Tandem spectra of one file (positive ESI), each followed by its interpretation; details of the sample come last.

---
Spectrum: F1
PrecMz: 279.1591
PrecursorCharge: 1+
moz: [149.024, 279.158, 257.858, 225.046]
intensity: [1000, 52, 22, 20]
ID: Ion C16H23O4+, likely [M+H]+ of C16H22O4; structure open. Likely class: Benzene and substituted derivatives. RT = 1710 s.
Structure candidates for C16H22O4 [M+H]+, most likely first: Dibutyl phthalate, CCCCOC(=O)c1ccccc1C(=O)OCCCC 0.35 | Diisobutyl phthalate, CC(C)COC(=O)c1ccccc1C(=O)OCC(C)C 0.07 | Octyl hydrogen phthalate, CCCCCCCCOC(=O)c1ccccc1C(=O)O 0.06 | other 0.52
Annotated peaks: 279.158 C16H23O4+ (precursor) | 149.024 C8H5O3+

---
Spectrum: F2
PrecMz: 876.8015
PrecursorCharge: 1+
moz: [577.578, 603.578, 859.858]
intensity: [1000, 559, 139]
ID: Ion formula C55H106NO6+; adduct and structure open. A better scan would help confirm this. RT = 1679 s

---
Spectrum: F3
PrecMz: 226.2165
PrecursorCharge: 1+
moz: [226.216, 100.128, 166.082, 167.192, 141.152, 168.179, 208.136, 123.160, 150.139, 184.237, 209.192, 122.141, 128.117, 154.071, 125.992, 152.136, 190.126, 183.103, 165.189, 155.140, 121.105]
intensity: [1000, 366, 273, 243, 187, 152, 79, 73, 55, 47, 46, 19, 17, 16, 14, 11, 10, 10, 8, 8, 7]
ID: Best ion formula, uncertain: C14H28NO+. A better scan would help confirm this. RT = 1680 s

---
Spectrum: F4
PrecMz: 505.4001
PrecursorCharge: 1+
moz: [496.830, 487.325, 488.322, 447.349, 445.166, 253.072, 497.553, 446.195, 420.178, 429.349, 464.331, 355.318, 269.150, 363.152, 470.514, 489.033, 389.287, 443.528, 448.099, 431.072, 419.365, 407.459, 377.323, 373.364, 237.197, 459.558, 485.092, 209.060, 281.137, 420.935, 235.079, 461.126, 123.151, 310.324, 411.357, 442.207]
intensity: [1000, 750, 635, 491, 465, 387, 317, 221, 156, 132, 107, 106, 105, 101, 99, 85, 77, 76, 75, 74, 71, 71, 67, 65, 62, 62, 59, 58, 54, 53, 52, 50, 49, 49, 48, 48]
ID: Best ion formula, uncertain: C30H53N2O4+. A better scan would help confirm this. RT = 1646 s

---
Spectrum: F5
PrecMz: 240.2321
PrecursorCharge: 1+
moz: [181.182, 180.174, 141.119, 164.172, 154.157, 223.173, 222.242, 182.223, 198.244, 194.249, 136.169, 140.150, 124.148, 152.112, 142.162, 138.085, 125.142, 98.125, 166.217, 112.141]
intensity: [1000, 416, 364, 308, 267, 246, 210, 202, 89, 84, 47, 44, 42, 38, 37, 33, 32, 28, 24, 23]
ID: Best ion formula, uncertain: C15H30NO+. A better scan would help confirm this. RT = 1677 s

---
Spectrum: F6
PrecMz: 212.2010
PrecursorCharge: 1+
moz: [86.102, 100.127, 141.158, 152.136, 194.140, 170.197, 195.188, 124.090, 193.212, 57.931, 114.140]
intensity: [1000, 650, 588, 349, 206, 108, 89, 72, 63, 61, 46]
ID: Best ion formula, uncertain: C13H26NO+. A better scan would help confirm this. Much of the strong signal is not assigned to this ion. RT = 1649 s

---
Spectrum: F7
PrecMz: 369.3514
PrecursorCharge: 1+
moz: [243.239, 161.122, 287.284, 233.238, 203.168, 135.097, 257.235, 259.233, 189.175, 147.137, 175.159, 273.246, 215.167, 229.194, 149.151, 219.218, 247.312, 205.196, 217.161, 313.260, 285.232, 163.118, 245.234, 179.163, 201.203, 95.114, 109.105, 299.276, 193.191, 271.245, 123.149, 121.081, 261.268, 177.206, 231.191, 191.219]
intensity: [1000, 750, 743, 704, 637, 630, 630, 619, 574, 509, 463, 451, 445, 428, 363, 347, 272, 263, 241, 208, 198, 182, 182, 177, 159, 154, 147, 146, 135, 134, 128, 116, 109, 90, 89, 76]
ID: Best ion formula, uncertain: C27H45+. A better scan would help confirm this. Much of the strong signal is not assigned to this ion. RT = 1702 s

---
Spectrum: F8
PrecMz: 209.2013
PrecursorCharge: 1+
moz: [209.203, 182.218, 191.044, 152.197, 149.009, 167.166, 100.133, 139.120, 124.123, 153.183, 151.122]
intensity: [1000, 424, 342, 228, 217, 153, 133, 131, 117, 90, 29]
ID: Ion formula C13H25N2+; adduct and structure open. A better scan would help confirm this. RT = 1648 s

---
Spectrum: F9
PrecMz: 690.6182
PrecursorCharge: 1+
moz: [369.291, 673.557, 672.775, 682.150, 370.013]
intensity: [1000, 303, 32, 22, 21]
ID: Best ion formula, uncertain: C47H80NO2+. A better scan would help confirm this. Much of the strong signal is not assigned to this ion. RT = 1679 s

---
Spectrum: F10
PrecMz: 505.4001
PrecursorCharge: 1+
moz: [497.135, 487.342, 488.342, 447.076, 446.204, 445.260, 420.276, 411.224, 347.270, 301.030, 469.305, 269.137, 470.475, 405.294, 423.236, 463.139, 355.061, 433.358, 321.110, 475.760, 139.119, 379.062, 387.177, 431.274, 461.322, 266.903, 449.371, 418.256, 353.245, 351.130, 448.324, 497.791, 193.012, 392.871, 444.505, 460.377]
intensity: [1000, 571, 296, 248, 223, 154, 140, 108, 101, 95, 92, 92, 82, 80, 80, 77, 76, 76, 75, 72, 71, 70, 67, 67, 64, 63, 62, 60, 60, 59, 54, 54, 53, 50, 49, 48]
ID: Best ion formula, uncertain: C30H53N2O4+. A better scan would help confirm this. RT = 1708 s

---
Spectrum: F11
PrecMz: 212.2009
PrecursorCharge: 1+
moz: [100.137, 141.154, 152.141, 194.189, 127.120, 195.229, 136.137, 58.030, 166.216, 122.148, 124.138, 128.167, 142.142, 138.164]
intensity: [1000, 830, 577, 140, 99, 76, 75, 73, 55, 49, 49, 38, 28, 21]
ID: Best ion formula, uncertain: C13H26NO+. A better scan would help confirm this. RT = 1703 s

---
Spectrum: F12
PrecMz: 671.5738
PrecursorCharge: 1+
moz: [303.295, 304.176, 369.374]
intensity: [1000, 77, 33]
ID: Ion formula C45H76NaO2+; adduct and structure open. A better scan would help confirm this. Much of the strong signal is not assigned to this ion. RT = 1697 s

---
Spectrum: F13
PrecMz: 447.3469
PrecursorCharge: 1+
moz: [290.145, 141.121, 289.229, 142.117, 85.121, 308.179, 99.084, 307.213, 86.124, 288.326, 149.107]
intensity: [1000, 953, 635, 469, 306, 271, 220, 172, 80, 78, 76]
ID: Best ion formula, uncertain: C28H47O4+. A better scan would help confirm this. Much of the strong signal is not assigned to this ion. RT = 1675 s

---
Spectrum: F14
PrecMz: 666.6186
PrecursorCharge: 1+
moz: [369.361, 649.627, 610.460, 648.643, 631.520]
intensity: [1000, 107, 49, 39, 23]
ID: Best ion formula, uncertain: C45H80NO2+. Likely class: Steroids and steroid derivatives. A better scan would help confirm this. RT = 1695 s

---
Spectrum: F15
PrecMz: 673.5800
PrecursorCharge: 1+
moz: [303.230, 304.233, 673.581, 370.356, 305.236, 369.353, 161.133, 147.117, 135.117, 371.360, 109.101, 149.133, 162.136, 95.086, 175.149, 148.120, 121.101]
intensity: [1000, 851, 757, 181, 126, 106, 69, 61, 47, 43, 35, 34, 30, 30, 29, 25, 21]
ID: Best ion formula, uncertain: C45H76NaO2+. The selected precursor is its M+2 isotope peak. RT = 1700 s

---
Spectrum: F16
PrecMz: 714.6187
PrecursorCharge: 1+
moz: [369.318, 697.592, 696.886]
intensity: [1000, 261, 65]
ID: Best ion formula, uncertain: C49H80NO2+. A better scan would help confirm this. RT = 1666 s

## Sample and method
Acquired on: LTQ Velos ETD
Method: LC-MS/MS lipidomics, positive mode
Run type: pooled QC
Project: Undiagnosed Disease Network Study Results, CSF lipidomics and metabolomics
